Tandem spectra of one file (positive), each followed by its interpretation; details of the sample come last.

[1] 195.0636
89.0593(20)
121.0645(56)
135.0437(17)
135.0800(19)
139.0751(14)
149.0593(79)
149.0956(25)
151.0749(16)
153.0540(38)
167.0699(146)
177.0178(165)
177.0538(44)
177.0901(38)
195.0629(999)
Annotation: Mass differences fit H2O to 177.0538, C2H2O to 153.0540. Small ions: 153.0540 C8H9O3+, 139.0751 C8H11O2+, 135.0800 C9H11O+, 121.0645 C8H9O+, 89.0593 C4H9O2+. No confident formula. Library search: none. It comes off at 2.0 min.

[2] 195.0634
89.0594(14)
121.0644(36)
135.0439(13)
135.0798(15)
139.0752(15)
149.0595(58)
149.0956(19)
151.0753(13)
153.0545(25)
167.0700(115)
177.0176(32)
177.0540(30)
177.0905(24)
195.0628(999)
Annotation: Small ions: 167.0700 C9H11O3+, 153.0545 C8H9O3+, 151.0753 C9H11O2+, 139.0752 C8H11O2+, 135.0798 C9H11O+, 121.0644 C8H9O+, 89.0594 C4H9O2+. No confident formula. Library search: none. It comes off at 2.1 min.

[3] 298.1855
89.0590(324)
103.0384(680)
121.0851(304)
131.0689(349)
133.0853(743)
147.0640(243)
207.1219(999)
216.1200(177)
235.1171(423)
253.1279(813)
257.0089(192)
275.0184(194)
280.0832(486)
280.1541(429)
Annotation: Likely formula C12H24O7 ([M+NH4]+, ion C12H28NO7+). A better scan would help confirm this. Estimated probability 0.74. It comes off at 2.1 min.
Possible structures for C12H24O7 [M+NH4]+ (probability): 0.21 CCOC(=O)COCCOCCOCCOCCO; 0.79 something else
Annotated peaks: 253.1279 = C10H21O7+ (C2H7N lost); 235.1171 = C10H19O6+ (C2H9NO lost); 207.1219 = C9H19O5+ (C3H9NO2 lost); 147.0640 = C6H11O4+ (C6H17NO3 lost); 133.0853 = C6H13O3+ (C6H15NO4 lost); 131.0689 = C6H11O3+ (C6H17NO4 lost); 121.0851 = C5H13O3+ (C7H15NO4 lost); 103.0384 = C4H7O3+ (C8H21NO4 lost); 89.0590 = C4H9O2+

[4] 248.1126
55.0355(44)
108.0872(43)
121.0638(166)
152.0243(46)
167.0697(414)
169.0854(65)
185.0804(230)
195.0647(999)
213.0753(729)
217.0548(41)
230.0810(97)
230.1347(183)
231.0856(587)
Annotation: Likely formula C10H14O6 ([M+NH4]+, ion C10H18NO6+). Estimated probability 0.89. It comes off at 2.2 min.
Annotated peaks: 231.0856 = C10H15O6+ (NH3 lost); 213.0753 = C10H13O5+ (H2O + NH3 lost); 195.0647 = C10H11O4+ (2 H2O + NH3 lost); 185.0804 = C9H13O4+ (CH5NO2 lost); 169.0854 = C9H13O3+ (CH5NO3 lost); 167.0697 = C9H11O3+ (CH7NO3 lost); 121.0638 = C8H9O+ (C2H9NO5 lost)

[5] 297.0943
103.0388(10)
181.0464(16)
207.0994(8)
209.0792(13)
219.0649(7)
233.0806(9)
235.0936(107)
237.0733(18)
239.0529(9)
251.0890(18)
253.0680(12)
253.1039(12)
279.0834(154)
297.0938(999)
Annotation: Likely formula C12H18O7 ([M+Na]+, ion C12H18NaO7+). Estimated probability 0.88. It comes off at 2.3 min.
Annotated peaks: 297.0938 = C12H18NaO7+ precursor; 279.0834 = C12H16NaO6+ (H2O lost); 253.1039 = C11H18NaO5+ (CO2 lost); 253.0680 = C10H14NaO6+ (C2H4O lost); 251.0890 = C11H16NaO5+ (CH2O2 lost); 237.0733 = C10H14NaO5+ (C2H4O2 lost); 235.0936 = C11H16NaO4+ (CH2O3 lost); 219.0649 = C12H11O4+ (H7NaO3 lost); 207.0994 = C10H16NaO3+ (C2H2O4 lost); 181.0464 = C7H10NaO4+ (C5H8O3 lost); 103.0388 = C4H7O3+ (C8H11NaO4 lost)

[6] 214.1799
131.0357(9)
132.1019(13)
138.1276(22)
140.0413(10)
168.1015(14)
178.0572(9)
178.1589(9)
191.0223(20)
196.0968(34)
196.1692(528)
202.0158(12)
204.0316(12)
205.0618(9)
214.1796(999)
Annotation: Likely formula C12H23NO2 ([M+H]+, ion C12H24NO2+). Estimated probability 0.74. It comes off at 2.4 min.
Annotated peaks: 214.1796 = C12H24NO2+ precursor; 196.1692 = C12H22NO+ (H2O lost); 138.1276 = C9H16N+ (C3H8O2 lost)

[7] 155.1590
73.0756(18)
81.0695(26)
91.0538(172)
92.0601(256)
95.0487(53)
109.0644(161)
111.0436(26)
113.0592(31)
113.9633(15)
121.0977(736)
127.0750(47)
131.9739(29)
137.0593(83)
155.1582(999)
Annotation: No confident formula. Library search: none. It comes off at 2.4 min.

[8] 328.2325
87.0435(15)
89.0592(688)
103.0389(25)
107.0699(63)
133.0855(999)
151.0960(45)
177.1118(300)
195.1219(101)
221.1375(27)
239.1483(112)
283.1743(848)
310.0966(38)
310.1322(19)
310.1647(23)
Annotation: Tentatively CCOCCOCCOCCOCCOCCOCCO (C14H30O7, [M+NH4]+). Class: Organooxygen compounds. Estimated probability 0.62. It comes off at 2.4 min.
Possible structures for C14H30O7 [M+NH4]+ (probability): 0.62 CCOCCOCCOCCOCCOCCOCCO; 0.38 something else
Annotated peaks: 283.1743 = C12H27O7+ (C2H7N lost); 239.1483 = C10H23O6+ (C4H11NO lost); 195.1219 = C8H19O5+ (C6H15NO2 lost); 177.1118 = C8H17O4+ (C6H17NO3 lost); 151.0960 = C6H15O4+ (C8H19NO3 lost); 133.0855 = C6H13O3+ (C8H21NO4 lost); 107.0699 = C4H11O3+; 89.0592 = C4H9O2+

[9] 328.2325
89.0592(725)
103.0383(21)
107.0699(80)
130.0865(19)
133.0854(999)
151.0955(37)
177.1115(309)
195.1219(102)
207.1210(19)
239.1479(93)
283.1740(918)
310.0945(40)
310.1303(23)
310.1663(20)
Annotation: Tentatively CCOCCOCCOCCOCCOCCOCCO (C14H30O7, [M+NH4]+). Class: Organooxygen compounds. Estimated probability 0.62. It comes off at 2.5 min.
Possible structures for C14H30O7 [M+NH4]+ (probability): 0.62 CCOCCOCCOCCOCCOCCOCCO; 0.38 something else
Annotated peaks: 283.1740 = C12H27O7+ (C2H7N lost); 239.1479 = C10H23O6+ (C4H11NO lost); 195.1219 = C8H19O5+ (C6H15NO2 lost); 177.1115 = C8H17O4+ (C6H17NO3 lost); 133.0854 = C6H13O3+ (C8H21NO4 lost); 107.0699 = C4H11O3+; 89.0592 = C4H9O2+

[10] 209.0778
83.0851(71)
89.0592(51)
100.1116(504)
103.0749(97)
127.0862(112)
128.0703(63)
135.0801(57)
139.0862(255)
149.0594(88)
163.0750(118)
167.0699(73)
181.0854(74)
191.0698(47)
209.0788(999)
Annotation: Best ion formula, uncertain: C9H14NaO4+. The call may need more than this one scan. It comes off at 2.5 min.

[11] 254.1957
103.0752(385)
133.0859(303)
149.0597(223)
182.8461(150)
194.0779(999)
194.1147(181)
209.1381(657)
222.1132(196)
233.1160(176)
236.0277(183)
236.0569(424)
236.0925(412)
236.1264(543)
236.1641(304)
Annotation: Best ion formula, uncertain: C11H28NO5+. A better scan would help confirm this. It comes off at 2.6 min.

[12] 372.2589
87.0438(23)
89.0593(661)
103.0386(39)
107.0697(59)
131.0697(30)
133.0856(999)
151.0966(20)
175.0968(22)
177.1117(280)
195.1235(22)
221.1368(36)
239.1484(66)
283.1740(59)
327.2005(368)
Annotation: Likely formula C16H34O8 ([M+NH4]+, ion C16H38NO8+). Class: Organooxygen compounds. Estimated probability 0.86. It comes off at 2.8 min.
Possible structures for C16H34O8 [M+NH4]+ (probability): 0.30 CCOCCOCCOCCOCCOCCOCCOCCO; 0.05 CCC(O)COCCOCCOCCOCCOCCOCCO; 0.65 something else
Annotated peaks: 327.2005 = C14H31O8+ (C2H7N lost); 283.1740 = C12H27O7+ (C4H11NO lost); 239.1484 = C10H23O6+ (C6H15NO2 lost); 177.1117 = C8H17O4+ (C8H21NO4 lost); 133.0856 = C6H13O3+; 107.0697 = C4H11O3+; 89.0593 = C4H9O2+

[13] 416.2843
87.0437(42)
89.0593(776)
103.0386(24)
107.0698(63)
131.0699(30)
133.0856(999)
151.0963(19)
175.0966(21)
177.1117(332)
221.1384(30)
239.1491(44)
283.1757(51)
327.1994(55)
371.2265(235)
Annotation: Likely formula C18H38O9 ([M+NH4]+, ion C18H42NO9+). Class: Organooxygen compounds. Estimated probability 0.84. It comes off at 3.1 min.
Possible structures for C18H38O9 [M+NH4]+ (probability): 0.41 3,6,9,12,15,18,21,24-octaoxahexacosan-1-ol, CCOCCOCCOCCOCCOCCOCCOCCOCCO; 0.59 something else
Annotated peaks: 371.2265 = C16H35O9+ (C2H7N lost); 327.1994 = C14H31O8+ (C4H11NO lost); 239.1491 = C10H23O6+ (C8H19NO3 lost); 177.1117 = C8H17O4+; 133.0856 = C6H13O3+; 107.0698 = C4H11O3+; 89.0593 = C4H9O2+; 87.0437 = C4H7O2+

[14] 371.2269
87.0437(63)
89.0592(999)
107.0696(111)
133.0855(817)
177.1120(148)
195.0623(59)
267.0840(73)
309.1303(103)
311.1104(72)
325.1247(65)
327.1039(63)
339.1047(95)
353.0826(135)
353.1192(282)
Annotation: Best ion formula, uncertain: C16H35O9+. Estimated probability 0.85. It comes off at 3.3 min.
Annotated peaks: 177.1120 = C8H17O4+ (C8H18O5 lost); 133.0855 = C6H13O3+; 107.0696 = C4H11O3+; 89.0592 = C4H9O2+; 87.0437 = C4H7O2+

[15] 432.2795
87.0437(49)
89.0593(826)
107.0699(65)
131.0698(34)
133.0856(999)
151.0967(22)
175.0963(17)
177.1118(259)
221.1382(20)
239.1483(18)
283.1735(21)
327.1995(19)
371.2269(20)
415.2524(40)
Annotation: [M+NH4]+ of C18H38O10, probably Nonaethylene glycol, OCCOCCOCCOCCOCCOCCOCCOCCOCCO. Class: Organooxygen compounds. Estimated probability 0.88. It comes off at 3.4 min.
Possible structures for C18H38O10 [M+NH4]+ (probability): 0.88 Nonaethylene glycol, OCCOCCOCCOCCOCCOCCOCCOCCOCCO; 0.12 something else
Annotated peaks: 177.1118 = C8H17O4+ (piece *CCOCCOCCOCCO); 133.0856 = C6H13O3+ (piece *CCOCCOCCO); 107.0699 = C4H11O3+ (piece *OCCOCCO); 89.0593 = C4H9O2+ (piece *CCOCCO); 87.0437 = C4H7O2+

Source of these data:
Source given for the study: environmental samples
MS platform: LTQ Orbitrap Elite
Material: sea spray aerosol on filter
Dataset: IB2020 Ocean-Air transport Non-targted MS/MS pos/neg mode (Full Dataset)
